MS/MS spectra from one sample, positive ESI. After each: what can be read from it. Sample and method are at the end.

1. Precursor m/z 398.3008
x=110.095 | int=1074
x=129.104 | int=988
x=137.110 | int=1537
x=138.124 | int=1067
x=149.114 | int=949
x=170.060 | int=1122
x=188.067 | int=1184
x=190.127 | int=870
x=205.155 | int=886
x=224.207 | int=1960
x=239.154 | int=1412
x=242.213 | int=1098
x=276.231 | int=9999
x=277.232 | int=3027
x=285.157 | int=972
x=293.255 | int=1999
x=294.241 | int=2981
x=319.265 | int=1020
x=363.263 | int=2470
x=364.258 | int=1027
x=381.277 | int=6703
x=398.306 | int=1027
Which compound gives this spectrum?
Tentative composition C21H40N3O4+. (p = 0.72). Elutes at 3.4 min.
Peaks:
  170.060 C11H8NO+
  188.067 C6H10N3O4+
  205.155 C9H21N2O3+
  242.213 C14H28NO2+
  294.241 C13H32N3O4+
  363.263 C21H35N2O3+ (loss of H2O + NH3)
  364.258 C20H34N3O3+ (loss of CH6O)
  381.277 C21H37N2O4+ (loss of NH3)
  398.306 C21H40N3O4+ precursor

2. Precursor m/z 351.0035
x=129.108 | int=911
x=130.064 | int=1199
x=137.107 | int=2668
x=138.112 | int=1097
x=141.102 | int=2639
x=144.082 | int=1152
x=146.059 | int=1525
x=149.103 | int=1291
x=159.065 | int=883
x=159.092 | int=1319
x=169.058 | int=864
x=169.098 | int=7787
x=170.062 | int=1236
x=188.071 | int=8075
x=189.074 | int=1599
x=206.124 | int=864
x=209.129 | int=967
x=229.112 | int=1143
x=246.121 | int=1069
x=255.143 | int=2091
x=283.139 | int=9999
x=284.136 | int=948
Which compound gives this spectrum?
Fragments with one fitting formula: 144.082 C10H10N+. Elutes at 3.5 min.

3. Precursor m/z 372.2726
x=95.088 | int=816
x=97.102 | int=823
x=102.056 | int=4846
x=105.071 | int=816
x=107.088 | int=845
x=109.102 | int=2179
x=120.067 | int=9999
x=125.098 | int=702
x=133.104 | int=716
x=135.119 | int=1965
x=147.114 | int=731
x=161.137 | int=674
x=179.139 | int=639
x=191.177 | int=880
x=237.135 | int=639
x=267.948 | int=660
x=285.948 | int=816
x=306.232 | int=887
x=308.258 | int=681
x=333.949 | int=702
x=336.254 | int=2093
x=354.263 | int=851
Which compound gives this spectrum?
C20H38NO5+; most likely C20H37NO5 as [M+H]+. No structure assigned. (p = 0.80). Elutes at 4.1 min.
Peaks:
  97.102 C7H13+
  102.056 C4H8NO2+
  105.071 C8H9+
  109.102 C8H13+
  120.067 C4H10NO3+
  125.098 C8H13O+
  135.119 C10H15+
  308.258 C19H34NO2+ (loss of CH2O2 + H2O)
  336.254 C20H34NO3+ (loss of 2 H2O)
  354.263 C20H36NO4+ (loss of H2O)

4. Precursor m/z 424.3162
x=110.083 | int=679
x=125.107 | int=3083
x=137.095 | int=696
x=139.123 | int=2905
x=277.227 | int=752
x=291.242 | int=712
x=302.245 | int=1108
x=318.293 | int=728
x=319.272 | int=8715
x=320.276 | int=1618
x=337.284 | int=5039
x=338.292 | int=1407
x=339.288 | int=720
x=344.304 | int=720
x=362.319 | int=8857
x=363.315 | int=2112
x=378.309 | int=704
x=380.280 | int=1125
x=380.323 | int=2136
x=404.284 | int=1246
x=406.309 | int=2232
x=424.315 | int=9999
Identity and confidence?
Ranked ion formulas (unconfirmed): C23H42N3O4+ 0.80. The first would be C23H41N3O4 as [M+H]+. Under C23H42N3O4+: main product ions: 406.309 C23H40N3O3+, 380.280 C22H38NO4+, 362.319 C22H40N3O+, 337.284 C20H37N2O2+, 318.293 C20H36N3+, 302.245 C15H32N3O3+, 277.227 C17H29N2O+, 139.123 C8H15N2+, 137.095 C9H13O+, 125.107 C7H13N2+. Precursor loses H2O to 406.309. Elutes at 4.6 min.

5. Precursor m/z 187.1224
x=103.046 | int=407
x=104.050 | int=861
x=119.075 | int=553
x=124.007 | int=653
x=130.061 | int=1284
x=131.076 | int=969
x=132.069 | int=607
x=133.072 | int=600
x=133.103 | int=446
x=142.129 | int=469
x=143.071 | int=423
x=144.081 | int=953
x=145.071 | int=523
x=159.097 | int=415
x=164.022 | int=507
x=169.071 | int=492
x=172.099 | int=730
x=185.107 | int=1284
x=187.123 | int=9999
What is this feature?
C12H15N2+; most likely C12H14N2 as [M+H]+. No structure assigned. Elutes at 4.7 min.

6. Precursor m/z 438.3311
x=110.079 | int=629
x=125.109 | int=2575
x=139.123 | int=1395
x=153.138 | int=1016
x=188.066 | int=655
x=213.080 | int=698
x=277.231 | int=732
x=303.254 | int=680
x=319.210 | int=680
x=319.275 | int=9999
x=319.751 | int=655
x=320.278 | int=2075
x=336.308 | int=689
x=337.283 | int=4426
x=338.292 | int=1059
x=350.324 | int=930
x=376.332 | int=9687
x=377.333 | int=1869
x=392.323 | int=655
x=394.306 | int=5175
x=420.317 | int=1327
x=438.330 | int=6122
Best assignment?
Ranked ion formulas (unconfirmed): C24H44N3O4+ 0.88. The first would be C24H43N3O4 as [M+H]+. Under C24H44N3O4+: fragments: 394.306 C22H40N3O3+, 376.332 C23H42N3O+, 337.283 C20H37N2O2+, 319.275 C20H35N2O+, 303.254 C17H35O4+, 277.231 C17H29N2O+, 188.066 C6H10N3O4+, 153.138 C9H17N2+, 139.123 C8H15N2+, 125.109 C7H13N2+. Elutes at 4.8 min.

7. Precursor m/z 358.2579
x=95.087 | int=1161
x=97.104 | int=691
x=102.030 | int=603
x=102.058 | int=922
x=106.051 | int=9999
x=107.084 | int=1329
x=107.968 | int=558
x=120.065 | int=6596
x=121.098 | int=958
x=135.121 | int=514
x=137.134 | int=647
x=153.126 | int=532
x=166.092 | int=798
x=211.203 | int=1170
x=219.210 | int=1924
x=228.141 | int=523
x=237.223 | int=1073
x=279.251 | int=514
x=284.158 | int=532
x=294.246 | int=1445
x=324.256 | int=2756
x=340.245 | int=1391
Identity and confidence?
C19H36NO5+; most likely C19H35NO5 as [M+H]+. No structure assigned. Class: Carboxylic acids and derivatives. (p = 0.83). Elutes at 4.9 min.
Peaks:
  95.087 C7H11+
  106.051 C3H8NO3+
  120.065 C4H10NO3+
  137.134 C10H17+
  219.210 C16H27+
  237.223 C16H29O+

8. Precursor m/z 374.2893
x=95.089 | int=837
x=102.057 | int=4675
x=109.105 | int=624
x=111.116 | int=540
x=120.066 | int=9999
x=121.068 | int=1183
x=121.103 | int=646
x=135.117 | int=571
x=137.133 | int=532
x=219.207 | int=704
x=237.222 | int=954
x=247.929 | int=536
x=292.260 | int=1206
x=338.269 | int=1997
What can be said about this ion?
C20H40NO5+; most likely C20H39NO5 as [M+H]+. No structure assigned. A better scan would help confirm this. (p = 0.75). Elutes at 5.1 min.
Peaks:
  111.116 C8H15+
  120.066 C4H10NO3+
  135.117 C10H15+
  137.133 C10H17+
  237.222 C16H29O+
  338.269 C20H36NO3+ (loss of 2 H2O)

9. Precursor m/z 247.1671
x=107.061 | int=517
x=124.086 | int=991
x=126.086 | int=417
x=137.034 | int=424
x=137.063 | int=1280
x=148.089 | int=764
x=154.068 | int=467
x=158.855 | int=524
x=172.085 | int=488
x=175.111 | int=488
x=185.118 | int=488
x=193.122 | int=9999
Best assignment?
Tentative composition C12H19N6+. Some main peaks are unassigned, so the spectrum may be mixed. Elutes at 6.1 min.

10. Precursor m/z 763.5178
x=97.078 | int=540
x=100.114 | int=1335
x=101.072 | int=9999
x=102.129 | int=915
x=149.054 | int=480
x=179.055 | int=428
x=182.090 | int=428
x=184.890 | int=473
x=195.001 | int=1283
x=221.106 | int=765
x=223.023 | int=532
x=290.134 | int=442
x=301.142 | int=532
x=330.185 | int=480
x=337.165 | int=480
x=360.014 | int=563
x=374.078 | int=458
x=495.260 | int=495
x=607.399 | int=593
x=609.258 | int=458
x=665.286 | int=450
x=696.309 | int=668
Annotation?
Fragments with one fitting formula: 102.129 C6H16N+, 101.072 C4H9N2O+. Elutes at 10.3 min.

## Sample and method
Species: Bacillus subtilis
MS platform: maXis
Genotype: morphotype S
Strain: EA-CB0015
Project: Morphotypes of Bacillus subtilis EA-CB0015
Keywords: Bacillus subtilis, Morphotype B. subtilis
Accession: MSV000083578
